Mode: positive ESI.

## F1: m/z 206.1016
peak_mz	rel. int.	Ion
76.0400	75
97.0653	93	C6H9O+
107.0496	100	C7H7O+ (loss of CH9NO4)
111.0445	203	C6H7O2+ (loss of C2H9NO3)
116.0499	50
125.0600	379	C7H9O2+ (loss of CH7NO3)
134.0603	84
135.0443	58	C8H7O2+ (loss of H9NO3)
143.0704	79	C7H11O3+ (loss of CH5NO2)
144.0446	51
153.0548	362	C8H9O3+ (loss of 2 H2O + NH3)
162.0551	999
171.0653	445	C8H11O4+ (loss of H2O + NH3)
189.0758	128	C8H13O5+ (loss of NH3)
Annotation: Likely formula C8H12O5 ([M+NH4]+, ion C8H16NO5+). A better scan would help confirm this. (p = 0.84). Elutes at 0.7 min.

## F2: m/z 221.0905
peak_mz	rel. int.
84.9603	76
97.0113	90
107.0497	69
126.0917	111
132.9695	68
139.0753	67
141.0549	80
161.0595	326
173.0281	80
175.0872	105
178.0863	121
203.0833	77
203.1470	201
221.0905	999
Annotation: Tentative composition C9H14N2NaO3+. Another ion of the same compound would help confirm this. Elutes at 0.8 min.

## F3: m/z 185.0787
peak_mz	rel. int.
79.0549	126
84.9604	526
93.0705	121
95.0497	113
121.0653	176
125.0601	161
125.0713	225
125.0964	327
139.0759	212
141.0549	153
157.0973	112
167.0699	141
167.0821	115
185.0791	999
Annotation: Reads as inorganic or metal-containing ion. A better scan would help confirm this. (p = 0.78). Elutes at 0.9 min.

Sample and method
Organism: Mus musculus
Acquired on: Q Exactive
Preparation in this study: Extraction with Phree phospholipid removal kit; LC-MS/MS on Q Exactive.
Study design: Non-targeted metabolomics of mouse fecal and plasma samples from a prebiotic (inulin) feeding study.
Run details: extract: Phree phospholipid removal kit; treatment: inulin prebiotic
Data set: Plasma and Fecal Samples
